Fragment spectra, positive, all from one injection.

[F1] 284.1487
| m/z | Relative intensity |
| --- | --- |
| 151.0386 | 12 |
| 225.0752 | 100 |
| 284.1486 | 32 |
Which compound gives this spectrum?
Tentative composition C14H22NO5+. Eluted at 2.1 min.
Assigned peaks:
- 284.1486: C14H22NO5+ precursor
- 225.0752: C11H13O5+ loss of C3H9N
- 151.0386: C8H7O3+

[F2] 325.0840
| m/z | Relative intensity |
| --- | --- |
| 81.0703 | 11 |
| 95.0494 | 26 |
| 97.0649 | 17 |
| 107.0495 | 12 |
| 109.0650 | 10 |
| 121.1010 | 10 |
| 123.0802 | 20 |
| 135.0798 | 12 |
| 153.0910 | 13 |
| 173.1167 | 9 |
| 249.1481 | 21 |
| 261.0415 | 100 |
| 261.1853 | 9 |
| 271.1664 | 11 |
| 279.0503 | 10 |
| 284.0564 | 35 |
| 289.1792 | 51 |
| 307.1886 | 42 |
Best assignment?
Fragments with one fitting formula: 153.0910 C9H13O2+, 123.0802 C8H11O+, 121.1010 C9H13+, 109.0650 C7H9O+, 107.0495 C7H7O+, 97.0649 C6H9O+, 95.0494 C6H7O+. No confident formula. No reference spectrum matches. Eluted at 7.9 min.

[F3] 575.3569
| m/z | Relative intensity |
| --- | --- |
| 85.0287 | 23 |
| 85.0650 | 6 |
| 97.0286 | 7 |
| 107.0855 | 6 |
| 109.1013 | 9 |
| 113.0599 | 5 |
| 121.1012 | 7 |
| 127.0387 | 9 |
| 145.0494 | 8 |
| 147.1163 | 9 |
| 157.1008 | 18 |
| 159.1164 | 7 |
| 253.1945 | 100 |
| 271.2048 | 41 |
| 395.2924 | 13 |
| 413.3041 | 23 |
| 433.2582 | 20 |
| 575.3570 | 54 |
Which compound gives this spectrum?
Tentatively CC1C2C(CC3C4CC=C5CC(OC6OC(CO)C(O)C(O)C6O)CCC5(C)C4CCC32C)OC12CCC(CO)CO2 or a related isomer (C33H52O9, [M+H-H2O]+). Eluted at 8.2 min.
Assigned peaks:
- 575.3570: C33H51O8+ precursor
- 433.2582: C25H37O6+
- 413.3041: C27H41O3+
- 271.2048: C19H27O+
- 253.1945: C19H25+
- 159.1164: C12H15+
- 157.1008: C12H13+
- 147.1163: C11H15+
- 145.0494: C6H9O4+
- 127.0387: C6H7O3+
- 121.1012: C9H13+
- 113.0599: C6H9O2+
- 109.1013: C8H13+
- 107.0855: C8H11+
- 97.0286: C5H5O2+
- 85.0650: C5H9O+
- 85.0287: C4H5O2+

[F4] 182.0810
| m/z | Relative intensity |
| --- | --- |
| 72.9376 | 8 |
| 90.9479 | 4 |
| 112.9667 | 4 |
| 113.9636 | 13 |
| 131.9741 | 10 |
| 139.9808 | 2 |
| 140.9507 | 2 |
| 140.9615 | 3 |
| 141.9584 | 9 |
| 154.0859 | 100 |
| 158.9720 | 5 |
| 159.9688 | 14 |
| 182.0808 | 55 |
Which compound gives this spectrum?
Tentative composition C9H12NO3+. Eluted at 1.8 min.
Assigned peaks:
- 182.0808: C9H12NO3+ precursor
- 154.0859: C8H12NO2+ loss of CO

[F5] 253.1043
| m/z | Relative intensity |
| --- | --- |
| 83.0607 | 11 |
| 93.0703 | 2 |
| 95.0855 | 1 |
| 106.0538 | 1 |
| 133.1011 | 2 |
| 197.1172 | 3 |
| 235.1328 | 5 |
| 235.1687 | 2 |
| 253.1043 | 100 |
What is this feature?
The ion is C11H18NaO5+. Another ion of the same compound would help confirm this. Eluted at 7.4 min.

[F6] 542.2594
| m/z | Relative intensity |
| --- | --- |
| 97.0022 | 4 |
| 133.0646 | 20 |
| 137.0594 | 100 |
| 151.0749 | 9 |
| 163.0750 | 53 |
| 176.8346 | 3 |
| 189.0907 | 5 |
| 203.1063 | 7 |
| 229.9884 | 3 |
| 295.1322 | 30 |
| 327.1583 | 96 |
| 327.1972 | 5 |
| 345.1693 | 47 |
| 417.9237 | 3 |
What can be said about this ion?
Tentatively Secoisolariciresinol monoglucoside, COc1cc(CC(CO)C(COC2OC(CO)C(O)C(O)C2O)Cc2ccc(O)c(OC)c2)ccc1O or a related isomer (C26H36O11, [M+NH4]+). Class: Lignan glycosides. Eluted at 7.1 min.
Assigned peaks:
- 345.1693: C20H25O5+
- 295.1322: C19H19O3+
- 203.1063: C13H15O2+
- 189.0907: C12H13O2+
- 163.0750: C10H11O2+
- 151.0749: C9H11O2+
- 137.0594: C8H9O2+
- 133.0646: C9H9O+
Candidates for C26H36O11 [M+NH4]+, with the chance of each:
- 41% Secoisolariciresinol monoglucoside, COc1cc(CC(CO)C(COC2OC(CO)C(O)C(O)C2O)Cc2ccc(O)c(OC)c2)ccc1O
- 7% COc1cc(CC(CO)C(CO)Cc2ccc(OC3OC(CO)C(O)C(O)C3O)c(OC)c2)ccc1O
- 52% none of these

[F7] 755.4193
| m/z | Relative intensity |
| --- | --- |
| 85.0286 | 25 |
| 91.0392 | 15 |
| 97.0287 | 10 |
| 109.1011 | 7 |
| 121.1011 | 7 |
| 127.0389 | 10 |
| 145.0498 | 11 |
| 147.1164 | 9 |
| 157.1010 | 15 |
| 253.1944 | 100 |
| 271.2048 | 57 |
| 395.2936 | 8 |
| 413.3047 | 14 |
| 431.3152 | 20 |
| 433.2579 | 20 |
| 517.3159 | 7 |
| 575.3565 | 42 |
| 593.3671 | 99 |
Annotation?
Tentatively CC1C2C(CC3C4CC=C5CC(OC6OC(CO)C(O)C(O)C6O)CCC5(C)C4CCC32C)OC12CCC(C)(COC1OC(CO)C(O)C(O)C1O)O2 or a related isomer (C39H62O14, [M+H]+). Class: Steroids and steroid derivatives. Eluted at 8.0 min.
Assigned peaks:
- 593.3671: C33H53O9+
- 575.3565: C33H51O8+
- 517.3159: C30H45O7+
- 433.2579: C25H37O6+
- 431.3152: C27H43O4+
- 413.3047: C27H41O3+
- 395.2936: C27H39O2+
- 271.2048: C19H27O+
- 253.1944: C19H25+
- 157.1010: C12H13+
- 147.1164: C11H15+
- 145.0498: C6H9O4+
- 127.0389: C6H7O3+
- 121.1011: C9H13+
- 109.1011: C8H13+
- 97.0287: C5H5O2+
- 91.0392: C3H7O3+
- 85.0286: C4H5O2+
Candidates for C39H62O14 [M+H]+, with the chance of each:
- 13% CC1C2C(CC3C4CC=C5CC(OC6OC(CO)C(O)C(O)C6O)CCC5(C)C4CCC32C)OC12CCC(C)(COC1OC(CO)C(O)C(O)C1O)O2
- 87% none of these

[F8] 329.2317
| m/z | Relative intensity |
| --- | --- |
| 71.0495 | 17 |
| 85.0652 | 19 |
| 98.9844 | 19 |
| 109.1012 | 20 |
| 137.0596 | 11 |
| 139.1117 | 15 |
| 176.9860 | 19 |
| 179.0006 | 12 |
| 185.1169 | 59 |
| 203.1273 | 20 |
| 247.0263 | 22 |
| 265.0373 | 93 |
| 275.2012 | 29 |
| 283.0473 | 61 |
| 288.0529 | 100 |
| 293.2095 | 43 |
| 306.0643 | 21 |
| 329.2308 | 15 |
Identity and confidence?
Tentative composition C18H33O5+. Another ion of the same compound would help confirm this. Some main peaks are unassigned, so the spectrum may be mixed. Eluted at 7.8 min.

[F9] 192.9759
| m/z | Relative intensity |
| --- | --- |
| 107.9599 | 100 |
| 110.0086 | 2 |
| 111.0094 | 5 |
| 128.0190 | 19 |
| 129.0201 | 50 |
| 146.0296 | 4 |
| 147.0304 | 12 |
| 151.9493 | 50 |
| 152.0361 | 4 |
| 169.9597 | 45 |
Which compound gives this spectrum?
Reads as calcium adduct ion (CaC3H4N3O3Na+). Eluted at 0.8 min.

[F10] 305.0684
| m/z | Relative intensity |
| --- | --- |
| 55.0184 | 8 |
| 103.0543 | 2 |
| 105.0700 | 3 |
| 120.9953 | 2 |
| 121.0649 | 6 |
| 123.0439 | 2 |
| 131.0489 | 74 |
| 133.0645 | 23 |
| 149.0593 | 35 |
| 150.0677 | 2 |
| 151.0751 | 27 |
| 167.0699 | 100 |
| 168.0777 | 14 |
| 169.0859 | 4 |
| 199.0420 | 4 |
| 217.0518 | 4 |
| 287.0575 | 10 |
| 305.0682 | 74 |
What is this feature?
Tentative formulas, best first: C12H17O7S+ 0.83; C15H14ClN2O3+ 0.16. The first would be C12H16O7S as [M+H]+. If C12H17O7S+: assigned ions: 287.0575 C12H15O6S+, 217.0518 C9H13O4S+, 169.0859 C9H13O3+, 167.0699 C9H11O3+, 151.0751 C9H11O2+, 149.0593 C9H9O2+, 133.0645 C9H9O+, 131.0489 C9H7O+, 121.0649 C8H9O+, 55.0184 C3H3O+. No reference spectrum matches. Eluted at 1.3 min.

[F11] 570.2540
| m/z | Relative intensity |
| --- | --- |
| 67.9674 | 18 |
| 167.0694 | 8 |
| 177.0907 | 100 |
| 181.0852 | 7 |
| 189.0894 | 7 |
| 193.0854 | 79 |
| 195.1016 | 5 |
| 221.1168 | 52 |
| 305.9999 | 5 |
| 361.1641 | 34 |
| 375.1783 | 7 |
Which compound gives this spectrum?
Tentatively COc1cc(C2Oc3c(OC)cc(CCCO)cc3C2COC2OC(CO)C(O)C(O)C2O)cc(OC)c1O or a related isomer (C27H36O12, [M+NH4]+). Class: 2-arylbenzofuran flavonoids. Eluted at 7.4 min.
Assigned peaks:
- 361.1641: C20H25O6+
- 221.1168: C13H17O3+
- 195.1016: C11H15O3+
- 193.0854: C11H13O3+
- 181.0852: C10H13O3+
- 177.0907: C11H13O2+
- 167.0694: C9H11O3+
Candidates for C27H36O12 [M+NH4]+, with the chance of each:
- 25% COc1cc(C2Oc3c(OC)cc(CCCO)cc3C2COC2OC(CO)C(O)C(O)C2O)cc(OC)c1O
- 75% none of these

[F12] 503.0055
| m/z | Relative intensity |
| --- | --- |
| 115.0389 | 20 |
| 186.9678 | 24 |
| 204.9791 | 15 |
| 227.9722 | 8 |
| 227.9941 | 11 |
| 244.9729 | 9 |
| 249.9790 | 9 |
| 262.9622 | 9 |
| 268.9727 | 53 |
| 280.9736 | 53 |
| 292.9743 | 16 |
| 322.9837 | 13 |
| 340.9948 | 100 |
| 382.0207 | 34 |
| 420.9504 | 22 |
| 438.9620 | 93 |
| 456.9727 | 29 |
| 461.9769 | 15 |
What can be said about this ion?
Reads as inorganic or metal-containing ion. Eluted at 1.9 min.

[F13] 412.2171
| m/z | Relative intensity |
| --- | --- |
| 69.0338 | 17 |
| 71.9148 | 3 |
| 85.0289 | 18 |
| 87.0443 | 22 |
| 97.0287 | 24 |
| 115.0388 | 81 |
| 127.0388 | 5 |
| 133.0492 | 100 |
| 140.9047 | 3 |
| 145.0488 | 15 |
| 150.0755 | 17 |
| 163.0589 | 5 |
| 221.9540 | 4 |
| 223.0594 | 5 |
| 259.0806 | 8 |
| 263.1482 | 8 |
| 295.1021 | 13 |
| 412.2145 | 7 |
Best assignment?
Tentatively CC(C)=CCCOC1OC(COC2OCC(O)(CO)C2O)C(O)C(O)C1O or a related isomer (C17H30O10, [M+NH4]+). Class: Fatty Acyls. Eluted at 6.6 min.
Assigned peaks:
- 412.2145: C17H34NO10+ precursor
- 295.1021: C11H19O9+
- 263.1482: C12H23O6+
- 223.0594: C11H11O5+
- 163.0589: C6H11O5+
- 150.0755: C5H12NO4+
- 145.0488: C6H9O4+
- 133.0492: C5H9O4+
- 127.0388: C6H7O3+
- 115.0388: C5H7O3+
- 97.0287: C5H5O2+
- 87.0443: C4H7O2+
- 85.0289: C4H5O2+
- 69.0338: C4H5O+

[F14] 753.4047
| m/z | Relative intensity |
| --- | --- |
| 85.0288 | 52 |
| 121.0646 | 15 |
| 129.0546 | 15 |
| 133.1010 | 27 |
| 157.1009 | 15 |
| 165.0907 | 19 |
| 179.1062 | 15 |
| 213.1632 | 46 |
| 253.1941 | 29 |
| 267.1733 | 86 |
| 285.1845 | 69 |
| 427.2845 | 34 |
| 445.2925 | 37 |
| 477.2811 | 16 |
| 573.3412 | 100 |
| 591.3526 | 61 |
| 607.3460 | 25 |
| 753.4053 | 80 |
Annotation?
Tentative composition C39H61O14+. Class: Steroids and steroid derivatives. Eluted at 7.6 min.
Assigned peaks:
- 753.4053: C39H61O14+ precursor
- 607.3460: C33H51O10+
- 591.3526: C33H51O9+
- 573.3412: C33H49O8+
- 427.2845: C27H39O4+
- 285.1845: C19H25O2+
- 267.1733: C19H23O+
- 253.1941: C19H25+
- 213.1632: C16H21+
- 179.1062: C11H15O2+
- 165.0907: C10H13O2+
- 157.1009: C12H13+
- 133.1010: C10H13+
- 129.0546: C6H9O3+
- 121.0646: C8H9O+
- 85.0288: C4H5O2+

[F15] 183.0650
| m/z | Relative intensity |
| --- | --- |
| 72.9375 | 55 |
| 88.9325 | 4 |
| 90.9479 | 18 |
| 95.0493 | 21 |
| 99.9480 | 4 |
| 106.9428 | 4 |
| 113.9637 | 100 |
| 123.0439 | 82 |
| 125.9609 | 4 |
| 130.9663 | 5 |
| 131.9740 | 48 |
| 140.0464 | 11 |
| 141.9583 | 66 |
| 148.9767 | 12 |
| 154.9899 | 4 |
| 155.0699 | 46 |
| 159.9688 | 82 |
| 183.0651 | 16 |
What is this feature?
Ion C9H11O4+, likely [M+H]+ of C9H10O4; structure open. Some main peaks are unassigned, so the spectrum may be mixed. Eluted at 6.4 min.

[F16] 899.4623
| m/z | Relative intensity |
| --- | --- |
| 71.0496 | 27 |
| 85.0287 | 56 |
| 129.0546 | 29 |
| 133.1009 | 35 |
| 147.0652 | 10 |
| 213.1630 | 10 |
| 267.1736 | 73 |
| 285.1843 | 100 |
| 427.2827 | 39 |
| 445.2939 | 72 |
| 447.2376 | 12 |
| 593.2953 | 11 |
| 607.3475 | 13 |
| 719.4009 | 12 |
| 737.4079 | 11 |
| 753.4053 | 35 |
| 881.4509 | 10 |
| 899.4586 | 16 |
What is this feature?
Ion C45H71O18+, likely [M+H]+ of C45H70O18; structure open. Class: Steroids and steroid derivatives. Eluted at 7.6 min.
Assigned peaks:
- 899.4586: C45H71O18+ precursor
- 881.4509: C45H69O17+ loss of H2O
- 753.4053: C39H61O14+
- 737.4079: C39H61O13+
- 719.4009: C39H59O12+
- 607.3475: C33H51O10+
- 593.2953: C31H45O11+
- 447.2376: C25H35O7+
- 445.2939: C27H41O5+
- 427.2827: C27H39O4+
- 285.1843: C19H25O2+
- 267.1736: C19H23O+
- 213.1630: C16H21+
- 147.0652: C6H11O4+
- 133.1009: C10H13+
- 129.0546: C6H9O3+
- 85.0287: C4H5O2+
- 71.0496: C4H7O+

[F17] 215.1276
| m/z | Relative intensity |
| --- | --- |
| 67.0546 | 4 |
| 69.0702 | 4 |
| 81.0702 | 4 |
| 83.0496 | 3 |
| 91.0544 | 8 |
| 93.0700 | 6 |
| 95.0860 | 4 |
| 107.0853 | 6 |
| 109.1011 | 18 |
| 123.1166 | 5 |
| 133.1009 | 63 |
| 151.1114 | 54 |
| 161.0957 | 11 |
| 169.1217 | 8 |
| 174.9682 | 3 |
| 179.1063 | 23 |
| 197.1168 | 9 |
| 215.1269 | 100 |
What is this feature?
A weak lead: FA 11:2;O2, C11H18O4, [M+H]+. Eluted at 7.6 min.
Assigned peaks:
- 215.1269: C11H19O4+ precursor
- 197.1168: C11H17O3+ loss of H2O
- 179.1063: C11H15O2+ loss of 2 H2O
- 169.1217: C10H17O2+ loss of CH2O2
- 161.0957: C11H13O+ loss of 3 H2O
- 151.1114: C10H15O+ loss of CH2O2 + H2O
- 133.1009: C10H13+ loss of CH6O4
- 123.1166: C9H15+ loss of C2H4O4
- 109.1011: C8H13+
- 107.0853: C8H11+
- 95.0860: C7H11+
- 93.0700: C7H9+
- 91.0544: C7H7+
- 83.0496: C5H7O+
- 81.0702: C6H9+
- 69.0702: C5H9+
- 67.0546: C5H7+

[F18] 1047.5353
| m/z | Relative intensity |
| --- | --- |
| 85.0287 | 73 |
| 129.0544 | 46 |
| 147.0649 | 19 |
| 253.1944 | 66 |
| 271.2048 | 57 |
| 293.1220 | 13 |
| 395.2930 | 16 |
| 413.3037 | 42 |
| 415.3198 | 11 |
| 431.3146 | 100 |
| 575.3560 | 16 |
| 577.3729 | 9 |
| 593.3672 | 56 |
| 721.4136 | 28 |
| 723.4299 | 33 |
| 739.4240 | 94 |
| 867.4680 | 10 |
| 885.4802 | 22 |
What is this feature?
Likely Protogracillin, CC(CCC1(O)OC2CC3C4CC=C5CC(OC6OC(CO)C(O)C(OC7OC(CO)C(O)C(O)C7O)C6OC6OC(C)C(O)C(O)C6O)CCC5(C)C4CCC3(C)C2C1C)COC1OC(CO)C(O)C(O)C1O or a close isomer (C51H84O23, [M+H-H2O]+). Class: Steroids and steroid derivatives. Eluted at 8.2 min.
Assigned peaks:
- 739.4240: C39H63O13+
- 723.4299: C39H63O12+
- 721.4136: C39H61O12+
- 593.3672: C33H53O9+
- 577.3729: C33H53O8+
- 431.3146: C27H43O4+
- 415.3198: C27H43O3+
- 413.3037: C27H41O3+
- 395.2930: C27H39O2+
- 293.1220: C12H21O8+
- 271.2048: C19H27O+
- 253.1944: C19H25+
- 147.0649: C6H11O4+
- 129.0544: C6H9O3+
- 85.0287: C4H5O2+

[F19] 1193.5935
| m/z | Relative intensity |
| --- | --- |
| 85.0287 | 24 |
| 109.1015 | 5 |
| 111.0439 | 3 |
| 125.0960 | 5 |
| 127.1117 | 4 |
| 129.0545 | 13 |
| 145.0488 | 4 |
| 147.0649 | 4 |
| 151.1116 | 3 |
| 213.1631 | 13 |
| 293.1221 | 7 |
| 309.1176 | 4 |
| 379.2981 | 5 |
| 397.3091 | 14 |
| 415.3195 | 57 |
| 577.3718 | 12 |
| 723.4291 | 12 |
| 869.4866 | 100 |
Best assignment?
Tentatively CC(CCC1(O)OC2CC3C4CC=C5CC(OC6OC(CO)C(OC7OC(C)C(O)C(O)C7O)C(O)C6OC6OC(C)C(O)C(O)C6OC6OC(CO)C(O)C(O)C6O)CCC5(C)C4CCC3(C)C2C1C)COC1OC(CO)C(O)C(O)C1O or a related isomer (C57H94O27, [M+H-H2O]+). Class: Steroids and steroid derivatives. Eluted at 8.1 min.
Assigned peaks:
- 869.4866: C45H73O16+
- 723.4291: C39H63O12+
- 415.3195: C27H43O3+
- 397.3091: C27H41O2+
- 379.2981: C27H39O+
- 309.1176: C12H21O9+
- 293.1221: C12H21O8+
- 213.1631: C16H21+
- 147.0649: C6H11O4+
- 145.0488: C6H9O4+
- 129.0545: C6H9O3+
- 125.0960: C8H13O+
- 109.1015: C8H13+
- 85.0287: C4H5O2+

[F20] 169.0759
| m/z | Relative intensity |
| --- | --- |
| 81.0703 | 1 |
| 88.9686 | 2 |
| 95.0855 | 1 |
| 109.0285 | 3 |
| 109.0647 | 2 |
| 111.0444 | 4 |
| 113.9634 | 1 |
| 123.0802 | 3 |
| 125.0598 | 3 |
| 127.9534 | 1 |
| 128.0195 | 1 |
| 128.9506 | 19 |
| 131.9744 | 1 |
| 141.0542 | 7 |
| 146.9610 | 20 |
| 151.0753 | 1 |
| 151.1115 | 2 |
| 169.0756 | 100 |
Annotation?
Fragments with one fitting formula: 95.0855 C7H11+. No confident formula. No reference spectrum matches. Eluted at 5.5 min.

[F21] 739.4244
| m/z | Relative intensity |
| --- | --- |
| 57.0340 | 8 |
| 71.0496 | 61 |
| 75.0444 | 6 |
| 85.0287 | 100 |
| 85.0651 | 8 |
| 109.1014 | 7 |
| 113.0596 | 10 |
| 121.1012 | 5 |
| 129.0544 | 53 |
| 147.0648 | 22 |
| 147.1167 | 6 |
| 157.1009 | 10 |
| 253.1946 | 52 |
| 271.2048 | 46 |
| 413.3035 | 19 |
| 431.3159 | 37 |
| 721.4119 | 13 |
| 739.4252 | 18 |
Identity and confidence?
Tentatively CC1OC(OC2C(OC3CCC4(C)C(=CCC5C4CCC4(C)C5CC5OC6(CCC(CO)CO6)C(C)C54)C3)OC(CO)C(O)C2O)C(O)C(O)C1O or a related isomer (C39H62O13, [M+H]+). Eluted at 8.0 min.
Assigned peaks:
- 739.4252: C39H63O13+ precursor
- 431.3159: C27H43O4+
- 413.3035: C27H41O3+
- 271.2048: C19H27O+
- 253.1946: C19H25+
- 157.1009: C12H13+
- 147.1167: C11H15+
- 147.0648: C6H11O4+
- 129.0544: C6H9O3+
- 121.1012: C9H13+
- 113.0596: C6H9O2+
- 109.1014: C8H13+
- 85.0651: C5H9O+
- 85.0287: C4H5O2+
- 75.0444: C3H7O2+
- 71.0496: C4H7O+
- 57.0340: C3H5O+

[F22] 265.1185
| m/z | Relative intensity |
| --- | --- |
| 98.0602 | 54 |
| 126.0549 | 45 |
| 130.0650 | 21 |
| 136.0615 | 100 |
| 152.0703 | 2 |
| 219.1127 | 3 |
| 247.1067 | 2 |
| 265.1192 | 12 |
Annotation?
Fragments with one fitting formula: 136.0615 C5H6N5+, 130.0650 C9H8N+, 126.0549 C6H8NO2+, 98.0602 C5H8NO+. No confident formula. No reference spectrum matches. Eluted at 6.7 min.

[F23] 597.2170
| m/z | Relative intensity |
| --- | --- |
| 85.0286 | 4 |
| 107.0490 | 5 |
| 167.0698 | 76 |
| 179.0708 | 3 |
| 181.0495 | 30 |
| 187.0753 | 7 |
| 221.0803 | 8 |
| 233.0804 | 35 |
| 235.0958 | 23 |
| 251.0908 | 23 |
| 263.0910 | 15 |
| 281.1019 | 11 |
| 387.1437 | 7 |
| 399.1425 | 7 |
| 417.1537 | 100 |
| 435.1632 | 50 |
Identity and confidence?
Tentatively COc1cc(C(=O)C2COC(c3cc(OC)c(OC4OC(CO)C(O)C(O)C4O)c(OC)c3)C2CO)cc(OC)c1O or a related isomer (C28H36O14, [M+H]+). Class: Lignan glycosides. Eluted at 7.1 min.
Assigned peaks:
- 435.1632: C22H27O9+
- 417.1537: C22H25O8+
- 399.1425: C22H23O7+
- 387.1437: C21H23O7+
- 281.1019: C14H17O6+
- 263.0910: C14H15O5+
- 251.0908: C13H15O5+
- 235.0958: C13H15O4+
- 233.0804: C13H13O4+
- 221.0803: C12H13O4+
- 187.0753: C12H11O2+
- 181.0495: C9H9O4+
- 167.0698: C9H11O3+
- 107.0490: C7H7O+

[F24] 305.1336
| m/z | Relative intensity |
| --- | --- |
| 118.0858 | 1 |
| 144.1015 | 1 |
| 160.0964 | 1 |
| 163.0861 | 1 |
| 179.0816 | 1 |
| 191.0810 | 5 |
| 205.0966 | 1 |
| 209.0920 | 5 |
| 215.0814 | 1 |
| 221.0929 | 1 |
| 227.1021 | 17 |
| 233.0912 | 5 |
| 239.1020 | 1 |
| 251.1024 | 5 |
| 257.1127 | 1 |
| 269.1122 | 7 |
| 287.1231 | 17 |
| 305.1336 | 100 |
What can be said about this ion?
Likely Deoxyfructosazine, OCC(O)C(O)Cc1cnc(C(O)C(O)C(O)CO)cn1 or a close isomer (C12H20N2O7, [M+H]+). Eluted at 1.0 min.
Assigned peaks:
- 305.1336: C12H21N2O7+ precursor
- 287.1231: C12H19N2O6+ loss of H2O
- 269.1122: C12H17N2O5+ loss of 2 H2O
- 257.1127: C11H17N2O5+ loss of CH4O2
- 251.1024: C12H15N2O4+ loss of 3 H2O
- 239.1020: C11H15N2O4+ loss of CH6O3
- 233.0912: C12H13N2O3+ loss of H8O4
- 227.1021: C10H15N2O4+ loss of C2H6O3
- 215.0814: C12H11N2O2+ loss of H10O5
- 209.0920: C10H13N2O3+ loss of C2H8O4
- 205.0966: C11H13N2O2+
- 191.0810: C10H11N2O2+
- 179.0816: C9H11N2O2+
- 163.0861: C9H11N2O+
- 160.0964: C7H14NO3+
- 144.1015: C7H14NO2+
- 118.0858: C5H12NO2+
Candidates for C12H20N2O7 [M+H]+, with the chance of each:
- 11% Deoxyfructosazine, OCC(O)C(O)Cc1cnc(C(O)C(O)C(O)CO)cn1
- 11% OCC(O)C(O)Cc1cncc(C(O)C(O)C(O)CO)n1
- 78% none of these

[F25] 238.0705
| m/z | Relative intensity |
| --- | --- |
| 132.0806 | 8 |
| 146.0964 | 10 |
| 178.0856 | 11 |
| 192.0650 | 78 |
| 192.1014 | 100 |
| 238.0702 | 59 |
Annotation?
Ion C11H12NO5+, likely [M+H]+ of C11H11NO5; structure open. Eluted at 1.8 min.

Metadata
Organism or sample type: Solanum argenteum
Mass spectrometer: Q Exactive Plus
Preparation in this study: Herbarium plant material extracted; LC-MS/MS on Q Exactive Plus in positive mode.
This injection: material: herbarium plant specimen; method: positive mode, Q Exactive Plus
Project: RFA Herbarium Solanum samples 2018
